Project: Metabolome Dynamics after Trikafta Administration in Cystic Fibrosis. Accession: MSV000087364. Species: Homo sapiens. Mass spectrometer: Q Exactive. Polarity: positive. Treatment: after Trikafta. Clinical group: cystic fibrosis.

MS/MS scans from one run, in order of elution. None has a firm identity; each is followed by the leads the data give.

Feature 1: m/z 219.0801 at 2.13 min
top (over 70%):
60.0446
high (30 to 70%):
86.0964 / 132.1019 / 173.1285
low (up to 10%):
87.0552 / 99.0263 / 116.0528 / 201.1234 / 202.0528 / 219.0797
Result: Peaks explained: 132.1019 C6H14NO2+, 116.0528 C5H10NS+, 86.0964 C5H12N+, 60.0446 C2H6NO+. C8H15N2O3S+; most likely C8H14N2O3S as [M+H]+. No structure assigned. Likely class: Carboxylic acids and derivatives. Confidence 0.85.

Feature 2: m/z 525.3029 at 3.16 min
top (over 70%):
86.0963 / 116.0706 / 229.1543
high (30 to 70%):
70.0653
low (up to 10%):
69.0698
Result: Tentative composition C24H41N6O7+. Another ion of the same compound would help confirm this. Confidence 0.69.

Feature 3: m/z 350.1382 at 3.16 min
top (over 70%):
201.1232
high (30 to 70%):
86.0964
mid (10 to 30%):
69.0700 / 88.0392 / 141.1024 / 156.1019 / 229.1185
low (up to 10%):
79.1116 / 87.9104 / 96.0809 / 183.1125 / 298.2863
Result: Assigned ions: 229.1185 C10H17N2O4+, 201.1232 C9H17N2O3+, 156.1019 C8H14NO2+, 86.0964 C5H12N+. Tentatively Asp-Ile-Cys, CCC(C)C(NC(=O)C(N)CC(=O)O)C(=O)NC(CS)C(=O)O or a related isomer (C13H23N3O6S, [M+H]+). Likely class: Polypeptides. Confidence 0.70.
Ranked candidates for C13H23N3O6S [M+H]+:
  Asp-Ile-Cys, CCC(C)C(NC(=O)C(N)CC(=O)O)C(=O)NC(CS)C(=O)O, p=70%
  Asp-Leu-Cys, CC(C)CC(NC(=O)C(N)CC(=O)O)C(=O)NC(CS)C(=O)O, p=3%
  none of these, p=27%

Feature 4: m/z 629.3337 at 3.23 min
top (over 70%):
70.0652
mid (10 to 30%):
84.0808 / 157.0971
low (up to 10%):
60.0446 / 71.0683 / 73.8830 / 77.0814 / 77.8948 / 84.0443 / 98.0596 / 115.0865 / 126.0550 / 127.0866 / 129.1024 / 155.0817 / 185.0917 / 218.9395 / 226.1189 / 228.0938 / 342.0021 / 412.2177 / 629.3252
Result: Low-mass fragments fit 157.0971 C7H13N2O2+, 129.1024 C6H13N2O+, 127.0866 C6H11N2O+, 126.0550 C6H8NO2+, 115.0865 C5H11N2O+, 84.0808 C5H10N+, 70.0652 C4H8N+, 60.0446 C2H6NO+.

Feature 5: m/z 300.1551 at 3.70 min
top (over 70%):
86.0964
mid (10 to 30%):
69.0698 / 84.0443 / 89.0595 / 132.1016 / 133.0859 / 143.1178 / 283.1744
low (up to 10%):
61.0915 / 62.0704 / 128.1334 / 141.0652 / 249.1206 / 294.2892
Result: Main product ions: 132.1016 C6H14NO2+, 89.0595 C4H9O2+, 86.0964 C5H12N+. C13H22N3O5+; most likely C13H21N3O5 as [M+H]+. No structure assigned. Confidence 0.83.
Ranked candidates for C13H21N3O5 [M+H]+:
  CC(C)CC(NC(=O)CNC(=O)C1CCC(=O)N1)C(=O)O (in silico), p=15%
  none of these, p=85%

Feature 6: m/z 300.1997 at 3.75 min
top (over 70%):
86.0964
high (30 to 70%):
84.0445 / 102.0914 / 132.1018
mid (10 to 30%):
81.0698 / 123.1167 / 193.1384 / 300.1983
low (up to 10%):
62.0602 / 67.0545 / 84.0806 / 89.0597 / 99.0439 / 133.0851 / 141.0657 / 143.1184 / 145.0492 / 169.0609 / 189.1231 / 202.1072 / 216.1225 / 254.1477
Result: Low-mass fragments fit 132.1018 C6H14NO2+, 123.1167 C9H15+, 102.0914 C5H12NO+, 89.0597 C4H9O2+, 86.0964 C5H12N+, 84.0806 C5H10N+, 84.0445 C4H6NO+, 81.0698 C6H9+. Tentative formulas, best first: C16H30NO2S+, score 0.12.

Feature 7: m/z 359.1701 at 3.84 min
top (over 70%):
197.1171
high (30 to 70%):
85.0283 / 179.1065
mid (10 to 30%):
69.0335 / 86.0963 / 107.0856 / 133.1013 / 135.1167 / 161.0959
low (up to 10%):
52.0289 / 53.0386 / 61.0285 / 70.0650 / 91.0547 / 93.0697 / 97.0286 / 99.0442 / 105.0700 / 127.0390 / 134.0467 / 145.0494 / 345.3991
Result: Precursor loses C6H10O5 to 197.1171, C6H12O6 to 179.1065. Low-mass fragments fit 135.1167 C10H15+, 133.1013 C10H13+, 107.0856 C8H11+, 105.0700 C8H9+, 93.0697 C7H9+, 86.0963 C5H12N+, 85.0283 C4H5O2+, 69.0335 C4H5O+.

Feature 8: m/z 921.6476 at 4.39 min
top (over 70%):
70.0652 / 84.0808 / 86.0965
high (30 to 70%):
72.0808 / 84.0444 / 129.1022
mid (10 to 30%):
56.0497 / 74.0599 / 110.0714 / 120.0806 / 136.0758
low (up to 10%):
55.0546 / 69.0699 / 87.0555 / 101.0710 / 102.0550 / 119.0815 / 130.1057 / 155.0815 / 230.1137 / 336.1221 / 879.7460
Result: Low-mass fragments fit 136.0758 C8H10NO+, 129.1022 C6H13N2O+, 110.0714 C5H8N3+, 86.0965 C5H12N+, 84.0808 C5H10N+, 84.0444 C4H6NO+, 72.0808 C4H10N+, 70.0652 C4H8N+.

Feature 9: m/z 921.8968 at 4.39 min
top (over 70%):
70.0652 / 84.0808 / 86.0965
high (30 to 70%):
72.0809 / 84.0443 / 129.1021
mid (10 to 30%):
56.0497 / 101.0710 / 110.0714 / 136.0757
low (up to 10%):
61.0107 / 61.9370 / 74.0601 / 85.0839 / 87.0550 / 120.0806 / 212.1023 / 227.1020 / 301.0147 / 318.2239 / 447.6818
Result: Low-mass fragments fit 136.0757 C8H10NO+, 129.1021 C6H13N2O+, 86.0965 C5H12N+, 84.0808 C5H10N+, 84.0443 C4H6NO+, 72.0809 C4H10N+, 70.0652 C4H8N+, 56.0497 C3H6N+.

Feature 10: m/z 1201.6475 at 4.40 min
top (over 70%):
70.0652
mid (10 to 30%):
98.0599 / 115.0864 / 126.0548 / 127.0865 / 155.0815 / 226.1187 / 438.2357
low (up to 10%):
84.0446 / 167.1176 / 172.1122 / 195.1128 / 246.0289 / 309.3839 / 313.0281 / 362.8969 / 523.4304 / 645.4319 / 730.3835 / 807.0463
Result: Low-mass fragments fit 172.1122 C12H14N+, 167.1176 C9H15N2O+, 155.0815 C7H11N2O2+, 127.0865 C6H11N2O+, 126.0548 C6H8NO2+, 115.0864 C5H11N2O+, 98.0599 C5H8NO+, 70.0652 C4H8N+.

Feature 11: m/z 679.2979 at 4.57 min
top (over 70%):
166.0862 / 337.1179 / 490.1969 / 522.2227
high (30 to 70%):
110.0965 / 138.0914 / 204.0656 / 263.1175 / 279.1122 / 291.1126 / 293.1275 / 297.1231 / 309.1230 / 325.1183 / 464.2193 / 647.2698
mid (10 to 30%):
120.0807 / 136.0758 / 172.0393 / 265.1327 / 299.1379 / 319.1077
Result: Main product ions: 490.1969 C27H28N3O6+, 337.1179 C19H17N2O4+. Tentatively Hv-NCC-1, COC(=O)C1C(=O)c2c([nH]c(Cc3[nH]c(C=O)c(C)c3CCO)c2C)C1c1[nH]c(CC2NC(=O)C(C(O)CO)=C2C)c(C)c1CCC(=O)O (C35H42N4O10, [M+H]+). Likely class: Tetrapyrroles and derivatives. Confidence 0.57.
Ranked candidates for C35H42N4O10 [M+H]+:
  Hv-NCC-1, COC(=O)C1C(=O)c2c([nH]c(Cc3[nH]c(C=O)c(C)c3CCO)c2C)C1c1[nH]c(CC2NC(=O)C(C(O)CO)=C2C)c(C)c1CCC(=O)O, p=57%
  none of these, p=43%

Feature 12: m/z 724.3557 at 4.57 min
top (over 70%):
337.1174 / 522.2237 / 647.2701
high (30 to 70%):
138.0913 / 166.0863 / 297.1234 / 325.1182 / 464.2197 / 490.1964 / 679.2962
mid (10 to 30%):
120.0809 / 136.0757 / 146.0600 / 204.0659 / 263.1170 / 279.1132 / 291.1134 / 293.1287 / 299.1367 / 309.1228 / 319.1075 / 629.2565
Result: Precursor loses C2H7N to 679.2962. Low-mass fragments fit 166.0863 C9H12NO2+, 138.0913 C8H12NO+, 136.0757 C8H10NO+, 120.0809 C8H10N+.

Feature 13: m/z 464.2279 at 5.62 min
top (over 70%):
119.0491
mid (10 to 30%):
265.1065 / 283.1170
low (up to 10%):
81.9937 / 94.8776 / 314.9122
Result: Peaks explained: 283.1170 C14H19O6+, 265.1065 C14H17O5+, 119.0491 C8H7O+. Tentative composition C24H34NO8+. Confidence 0.56.

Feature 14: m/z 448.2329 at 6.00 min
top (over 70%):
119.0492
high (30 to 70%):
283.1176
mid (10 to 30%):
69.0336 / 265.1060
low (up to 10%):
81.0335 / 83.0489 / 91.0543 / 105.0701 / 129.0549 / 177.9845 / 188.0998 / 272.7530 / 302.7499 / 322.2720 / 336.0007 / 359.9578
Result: Peaks explained: 283.1176 C14H19O6+, 265.1060 C14H17O5+, 119.0492 C8H7O+. Tentative composition C24H34NO7+. Confidence 0.64.

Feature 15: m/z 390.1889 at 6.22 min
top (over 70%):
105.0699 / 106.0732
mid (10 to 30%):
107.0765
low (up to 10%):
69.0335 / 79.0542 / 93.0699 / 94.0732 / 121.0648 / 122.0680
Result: Low-mass fragments fit 121.0648 C8H9O+, 105.0699 C8H9+, 93.0699 C7H9+.
